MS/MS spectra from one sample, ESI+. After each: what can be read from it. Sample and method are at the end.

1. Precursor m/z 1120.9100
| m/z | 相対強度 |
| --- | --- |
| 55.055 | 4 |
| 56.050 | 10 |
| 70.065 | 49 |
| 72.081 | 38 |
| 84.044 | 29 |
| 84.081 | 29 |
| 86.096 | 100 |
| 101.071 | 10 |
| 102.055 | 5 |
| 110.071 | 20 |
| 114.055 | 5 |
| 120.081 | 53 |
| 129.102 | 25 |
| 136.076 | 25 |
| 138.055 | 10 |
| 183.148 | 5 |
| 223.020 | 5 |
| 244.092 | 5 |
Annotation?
Fragments with one fitting formula: 138.055 C7H8NO2+, 136.076 C8H10NO+, 129.102 C6H13N2O+, 120.081 C8H10N+, 110.071 C5H8N3+, 101.071 C4H9N2O+, 86.096 C5H12N+, 84.081 C5H10N+, 84.044 C4H6NO+, 72.081 C4H10N+, 70.065 C4H8N+, 56.050 C3H6N+. Often a marker: 136.076 (tyrosine immonium), 120.081 (phenylalanine immonium), 110.071 (histidine immonium); isomers are possible. Retention time: 313 s.

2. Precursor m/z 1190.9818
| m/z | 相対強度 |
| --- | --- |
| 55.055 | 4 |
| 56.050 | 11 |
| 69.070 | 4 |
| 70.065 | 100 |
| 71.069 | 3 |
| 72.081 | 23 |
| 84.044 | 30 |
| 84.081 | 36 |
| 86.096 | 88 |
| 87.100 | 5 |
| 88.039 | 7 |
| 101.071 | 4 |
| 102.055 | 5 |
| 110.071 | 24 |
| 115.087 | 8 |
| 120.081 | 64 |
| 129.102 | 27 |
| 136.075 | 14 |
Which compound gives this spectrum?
Fragments with one fitting formula: 136.075 C8H10NO+, 129.102 C6H13N2O+, 120.081 C8H10N+, 115.087 C5H11N2O+, 110.071 C5H8N3+, 102.055 C4H8NO2+, 88.039 C3H6NO2+, 86.096 C5H12N+, 84.081 C5H10N+, 84.044 C4H6NO+, 72.081 C4H10N+, 70.065 C4H8N+, 56.050 C3H6N+. Often a marker: 120.081 (phenylalanine immonium), 110.071 (histidine immonium), 86.096 (leucine or isoleucine immonium); isomers are possible. Retention time: 276 s.

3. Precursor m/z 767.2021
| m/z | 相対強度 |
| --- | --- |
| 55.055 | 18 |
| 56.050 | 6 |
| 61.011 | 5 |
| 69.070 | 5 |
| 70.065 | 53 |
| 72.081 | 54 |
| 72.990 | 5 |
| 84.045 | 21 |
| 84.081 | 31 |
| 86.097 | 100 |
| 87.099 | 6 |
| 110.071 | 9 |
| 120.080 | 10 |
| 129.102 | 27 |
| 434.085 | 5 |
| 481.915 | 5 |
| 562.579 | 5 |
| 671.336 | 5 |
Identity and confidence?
Fragments with one fitting formula: 129.102 C6H13N2O+, 120.080 C8H10N+, 110.071 C5H8N3+, 86.097 C5H12N+, 84.081 C5H10N+, 84.045 C4H6NO+, 72.081 C4H10N+, 70.065 C4H8N+, 56.050 C3H6N+, 55.055 C4H7+. Often a marker: 86.097 (leucine or isoleucine immonium), 84.081 (lysine or pipecolate immonium), 84.045 (glutamate or glutamine fragment); isomers are possible. Retention time: 361 s.

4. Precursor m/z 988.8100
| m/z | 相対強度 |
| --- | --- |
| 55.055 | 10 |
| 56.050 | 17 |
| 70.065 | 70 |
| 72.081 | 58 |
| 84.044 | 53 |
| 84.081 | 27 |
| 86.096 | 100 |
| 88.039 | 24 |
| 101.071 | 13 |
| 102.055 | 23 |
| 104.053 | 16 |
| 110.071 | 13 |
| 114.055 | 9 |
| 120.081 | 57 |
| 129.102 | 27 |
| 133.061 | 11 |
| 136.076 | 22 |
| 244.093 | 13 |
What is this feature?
Fragments with one fitting formula: 136.076 C8H10NO+, 129.102 C6H13N2O+, 120.081 C8H10N+, 114.055 C5H8NO2+, 110.071 C5H8N3+, 102.055 C4H8NO2+, 101.071 C4H9N2O+, 88.039 C3H6NO2+, 86.096 C5H12N+, 84.081 C5H10N+, 84.044 C4H6NO+, 72.081 C4H10N+, 70.065 C4H8N+, 56.050 C3H6N+, 55.055 C4H7+. Often a marker: 136.076 (tyrosine immonium), 120.081 (phenylalanine immonium), 86.096 (leucine or isoleucine immonium); isomers are possible. Retention time: 294 s.

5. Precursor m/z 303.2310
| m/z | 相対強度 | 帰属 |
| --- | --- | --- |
| 119.085 | 12 | C9H11+ |
| 131.085 | 8 | C10H11+ |
| 133.101 | 12 | C10H13+ |
| 147.117 | 7 | C11H15+ |
| 158.868 | 6 |  |
| 159.065 | 8 |  |
| 261.240 | 7 |  |
| 303.231 | 100 | C20H31O2+ (precursor) |
Annotation?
The ion is C20H31O2+. Confidence 1.00. Retention time: 267 s.

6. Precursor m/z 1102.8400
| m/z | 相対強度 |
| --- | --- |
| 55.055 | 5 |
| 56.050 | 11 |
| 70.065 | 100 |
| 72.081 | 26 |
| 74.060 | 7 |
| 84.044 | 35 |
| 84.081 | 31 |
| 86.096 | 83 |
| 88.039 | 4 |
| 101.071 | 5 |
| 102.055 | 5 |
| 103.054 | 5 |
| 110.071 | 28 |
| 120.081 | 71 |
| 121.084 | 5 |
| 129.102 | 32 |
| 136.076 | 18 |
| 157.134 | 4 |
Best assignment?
Fragments with one fitting formula: 136.076 C8H10NO+, 129.102 C6H13N2O+, 120.081 C8H10N+, 110.071 C5H8N3+, 102.055 C4H8NO2+, 101.071 C4H9N2O+, 86.096 C5H12N+, 84.081 C5H10N+, 84.044 C4H6NO+, 74.060 C3H8NO+, 72.081 C4H10N+, 70.065 C4H8N+, 56.050 C3H6N+. Often a marker: 136.076 (tyrosine immonium), 120.081 (phenylalanine immonium), 110.071 (histidine immonium); isomers are possible. Retention time: 278 s.

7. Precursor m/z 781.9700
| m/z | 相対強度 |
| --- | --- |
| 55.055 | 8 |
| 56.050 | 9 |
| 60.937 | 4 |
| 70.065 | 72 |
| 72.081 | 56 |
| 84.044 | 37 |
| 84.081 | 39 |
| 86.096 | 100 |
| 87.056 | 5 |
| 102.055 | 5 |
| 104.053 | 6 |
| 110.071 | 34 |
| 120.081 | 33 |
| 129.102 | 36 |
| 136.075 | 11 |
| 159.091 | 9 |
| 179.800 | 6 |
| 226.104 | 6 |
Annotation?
Fragments with one fitting formula: 159.091 C10H11N2+, 129.102 C6H13N2O+, 120.081 C8H10N+, 110.071 C5H8N3+, 102.055 C4H8NO2+, 86.096 C5H12N+, 84.081 C5H10N+, 84.044 C4H6NO+, 72.081 C4H10N+, 70.065 C4H8N+, 56.050 C3H6N+, 55.055 C4H7+. Often a marker: 120.081 (phenylalanine immonium), 110.071 (histidine immonium), 86.096 (leucine or isoleucine immonium); isomers are possible. Retention time: 315 s.

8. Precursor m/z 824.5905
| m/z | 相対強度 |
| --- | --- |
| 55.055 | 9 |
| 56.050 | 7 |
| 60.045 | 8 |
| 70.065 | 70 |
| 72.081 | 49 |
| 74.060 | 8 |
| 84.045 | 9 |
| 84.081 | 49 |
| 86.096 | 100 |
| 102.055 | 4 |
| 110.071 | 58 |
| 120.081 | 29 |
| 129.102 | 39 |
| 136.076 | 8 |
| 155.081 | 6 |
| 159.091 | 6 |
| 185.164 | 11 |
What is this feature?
Fragments with one fitting formula: 159.091 C10H11N2+, 155.081 C7H11N2O2+, 136.076 C8H10NO+, 129.102 C6H13N2O+, 120.081 C8H10N+, 110.071 C5H8N3+, 86.096 C5H12N+, 84.081 C5H10N+, 84.045 C4H6NO+, 74.060 C3H8NO+, 72.081 C4H10N+, 70.065 C4H8N+, 60.045 C2H6NO+, 56.050 C3H6N+, 55.055 C4H7+. Often a marker: 120.081 (phenylalanine immonium), 110.071 (histidine immonium), 86.096 (leucine or isoleucine immonium); isomers are possible. Retention time: 276 s.

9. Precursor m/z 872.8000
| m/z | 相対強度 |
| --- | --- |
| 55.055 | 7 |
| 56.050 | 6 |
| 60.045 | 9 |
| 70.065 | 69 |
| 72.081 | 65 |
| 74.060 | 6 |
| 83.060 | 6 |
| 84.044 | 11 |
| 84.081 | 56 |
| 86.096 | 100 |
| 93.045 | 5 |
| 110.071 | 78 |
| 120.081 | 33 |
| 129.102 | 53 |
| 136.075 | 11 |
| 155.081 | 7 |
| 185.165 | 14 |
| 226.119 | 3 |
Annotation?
Fragments with one fitting formula: 155.081 C7H11N2O2+, 136.075 C8H10NO+, 129.102 C6H13N2O+, 120.081 C8H10N+, 110.071 C5H8N3+, 93.045 C5H5N2+, 86.096 C5H12N+, 84.081 C5H10N+, 84.044 C4H6NO+, 83.060 C4H7N2+, 74.060 C3H8NO+, 72.081 C4H10N+, 70.065 C4H8N+, 60.045 C2H6NO+, 56.050 C3H6N+, 55.055 C4H7+. Often a marker: 120.081 (phenylalanine immonium), 110.071 (histidine immonium), 86.096 (leucine or isoleucine immonium); isomers are possible. Retention time: 274 s.

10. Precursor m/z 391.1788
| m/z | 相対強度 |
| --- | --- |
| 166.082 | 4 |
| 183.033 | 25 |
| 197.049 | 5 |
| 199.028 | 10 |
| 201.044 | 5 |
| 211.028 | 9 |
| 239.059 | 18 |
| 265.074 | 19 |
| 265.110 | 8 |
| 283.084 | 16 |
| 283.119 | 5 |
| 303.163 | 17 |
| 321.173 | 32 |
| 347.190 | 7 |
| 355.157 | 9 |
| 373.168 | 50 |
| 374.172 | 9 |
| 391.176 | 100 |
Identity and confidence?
Mass differences fit H2O to 373.168, 2 H2O to 355.157, CO2 to 347.190. Formula candidates: C18H33O5P2+, score 0.29. Retention time: 271 s.

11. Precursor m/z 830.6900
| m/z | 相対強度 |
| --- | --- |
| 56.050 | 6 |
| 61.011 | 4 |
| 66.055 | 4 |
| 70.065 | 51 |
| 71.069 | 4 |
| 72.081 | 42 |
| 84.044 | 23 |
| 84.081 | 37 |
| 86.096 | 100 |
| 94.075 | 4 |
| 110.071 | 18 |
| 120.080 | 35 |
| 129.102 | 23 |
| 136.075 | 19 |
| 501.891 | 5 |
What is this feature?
Fragments with one fitting formula: 129.102 C6H13N2O+, 120.080 C8H10N+, 110.071 C5H8N3+, 86.096 C5H12N+, 84.081 C5H10N+, 84.044 C4H6NO+, 72.081 C4H10N+, 70.065 C4H8N+, 56.050 C3H6N+. Often a marker: 120.080 (phenylalanine immonium), 110.071 (histidine immonium), 86.096 (leucine or isoleucine immonium); isomers are possible. Retention time: 312 s.

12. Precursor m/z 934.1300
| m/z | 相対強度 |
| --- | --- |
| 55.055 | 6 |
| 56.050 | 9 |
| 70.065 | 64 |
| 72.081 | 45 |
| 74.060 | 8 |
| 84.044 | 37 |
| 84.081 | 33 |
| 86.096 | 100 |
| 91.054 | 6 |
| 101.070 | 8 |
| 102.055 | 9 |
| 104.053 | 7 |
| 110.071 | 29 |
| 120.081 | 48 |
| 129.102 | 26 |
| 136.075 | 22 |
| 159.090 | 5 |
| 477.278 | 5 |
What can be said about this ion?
Fragments with one fitting formula: 136.075 C8H10NO+, 129.102 C6H13N2O+, 120.081 C8H10N+, 110.071 C5H8N3+, 102.055 C4H8NO2+, 101.070 C4H9N2O+, 91.054 C7H7+, 86.096 C5H12N+, 84.081 C5H10N+, 84.044 C4H6NO+, 74.060 C3H8NO+, 72.081 C4H10N+, 70.065 C4H8N+, 56.050 C3H6N+, 55.055 C4H7+. Often a marker: 136.075 (tyrosine immonium), 120.081 (phenylalanine immonium), 110.071 (histidine immonium); isomers are possible. Retention time: 314 s.

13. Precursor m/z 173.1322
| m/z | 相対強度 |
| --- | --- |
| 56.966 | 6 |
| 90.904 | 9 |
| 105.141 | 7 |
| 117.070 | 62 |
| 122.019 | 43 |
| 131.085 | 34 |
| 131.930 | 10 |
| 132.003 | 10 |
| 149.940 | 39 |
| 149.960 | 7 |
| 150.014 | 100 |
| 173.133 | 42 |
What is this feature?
Tentative composition C13H17+. Some main peaks are unassigned, so the spectrum may be mixed. Retention time: 235 s.

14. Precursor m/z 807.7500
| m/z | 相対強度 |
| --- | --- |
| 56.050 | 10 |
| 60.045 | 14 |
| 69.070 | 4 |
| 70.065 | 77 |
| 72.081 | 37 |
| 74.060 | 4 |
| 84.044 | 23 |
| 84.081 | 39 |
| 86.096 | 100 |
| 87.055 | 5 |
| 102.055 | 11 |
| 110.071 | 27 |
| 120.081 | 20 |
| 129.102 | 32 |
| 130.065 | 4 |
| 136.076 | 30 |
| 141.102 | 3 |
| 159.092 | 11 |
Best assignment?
Fragments with one fitting formula: 159.092 C10H11N2+, 136.076 C8H10NO+, 129.102 C6H13N2O+, 120.081 C8H10N+, 110.071 C5H8N3+, 102.055 C4H8NO2+, 86.096 C5H12N+, 84.081 C5H10N+, 84.044 C4H6NO+, 72.081 C4H10N+, 70.065 C4H8N+, 60.045 C2H6NO+, 56.050 C3H6N+. Often a marker: 136.076 (tyrosine immonium), 120.081 (phenylalanine immonium), 110.071 (histidine immonium); isomers are possible. Retention time: 271 s.

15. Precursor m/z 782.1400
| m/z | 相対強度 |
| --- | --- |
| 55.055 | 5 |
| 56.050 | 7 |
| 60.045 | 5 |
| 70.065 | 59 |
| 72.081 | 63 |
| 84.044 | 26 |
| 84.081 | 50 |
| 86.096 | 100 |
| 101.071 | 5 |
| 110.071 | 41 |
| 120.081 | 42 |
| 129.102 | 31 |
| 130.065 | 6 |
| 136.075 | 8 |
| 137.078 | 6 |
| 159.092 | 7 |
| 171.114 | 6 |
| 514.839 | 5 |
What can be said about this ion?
Fragments with one fitting formula: 159.092 C10H11N2+, 136.075 C8H10NO+, 130.065 C9H8N+, 129.102 C6H13N2O+, 120.081 C8H10N+, 110.071 C5H8N3+, 86.096 C5H12N+, 84.081 C5H10N+, 84.044 C4H6NO+, 72.081 C4H10N+, 70.065 C4H8N+, 56.050 C3H6N+. Often a marker: 120.081 (phenylalanine immonium), 110.071 (histidine immonium), 86.096 (leucine or isoleucine immonium); isomers are possible. Retention time: 317 s.

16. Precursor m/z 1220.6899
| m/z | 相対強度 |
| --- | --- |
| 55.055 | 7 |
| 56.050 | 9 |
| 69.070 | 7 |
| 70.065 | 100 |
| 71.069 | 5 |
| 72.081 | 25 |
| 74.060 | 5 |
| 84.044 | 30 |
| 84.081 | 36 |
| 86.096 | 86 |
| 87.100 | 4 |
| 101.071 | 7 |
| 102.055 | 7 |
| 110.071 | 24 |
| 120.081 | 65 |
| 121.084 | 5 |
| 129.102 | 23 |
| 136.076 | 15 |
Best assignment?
Fragments with one fitting formula: 136.076 C8H10NO+, 129.102 C6H13N2O+, 120.081 C8H10N+, 110.071 C5H8N3+, 102.055 C4H8NO2+, 101.071 C4H9N2O+, 86.096 C5H12N+, 84.081 C5H10N+, 84.044 C4H6NO+, 72.081 C4H10N+, 70.065 C4H8N+, 69.070 C5H9+, 56.050 C3H6N+, 55.055 C4H7+. Often a marker: 120.081 (phenylalanine immonium), 110.071 (histidine immonium), 86.096 (leucine or isoleucine immonium); isomers are possible. Retention time: 279 s.

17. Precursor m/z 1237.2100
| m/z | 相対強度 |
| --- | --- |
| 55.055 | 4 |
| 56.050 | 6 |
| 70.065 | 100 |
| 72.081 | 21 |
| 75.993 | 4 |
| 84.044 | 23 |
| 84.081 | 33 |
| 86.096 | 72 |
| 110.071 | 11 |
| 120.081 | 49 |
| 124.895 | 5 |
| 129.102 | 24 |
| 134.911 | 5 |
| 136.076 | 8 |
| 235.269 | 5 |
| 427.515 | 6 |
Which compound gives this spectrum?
Fragments with one fitting formula: 136.076 C8H10NO+, 129.102 C6H13N2O+, 120.081 C8H10N+, 110.071 C5H8N3+, 86.096 C5H12N+, 84.081 C5H10N+, 84.044 C4H6NO+, 72.081 C4H10N+, 70.065 C4H8N+, 56.050 C3H6N+. Often a marker: 120.081 (phenylalanine immonium), 86.096 (leucine or isoleucine immonium), 84.081 (lysine or pipecolate immonium); isomers are possible. Retention time: 296 s.

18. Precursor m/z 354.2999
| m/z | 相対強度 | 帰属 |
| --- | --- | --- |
| 57.070 | 1 | C4H9+ |
| 60.045 | 2 | C2H6NO+ |
| 74.000 | 2 |  |
| 92.069 | 2 |  |
| 98.096 | 3 | C6H12N+ |
| 117.072 | 2 |  |
| 227.935 | 5 |  |
| 274.707 | 2 |  |
| 280.299 | 8 | C19H38N+ |
| 283.960 | 3 |  |
| 308.294 | 23 | C20H38NO+ |
| 309.296 | 2 |  |
| 313.284 | 2 |  |
| 354.300 | 100 | C21H40NO3+ (precursor) |
Annotation?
C21H40NO3+; most likely C21H39NO3 as [M+H]+. No structure assigned. Confidence 0.89. Retention time: 403 s.

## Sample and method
Organism: Mus musculus
MS platform: Q Exactive
Preparation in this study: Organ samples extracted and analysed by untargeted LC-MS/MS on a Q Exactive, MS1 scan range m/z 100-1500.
Sex: female
Study: ABX 3D Mouse Plates 22-28
MassIVE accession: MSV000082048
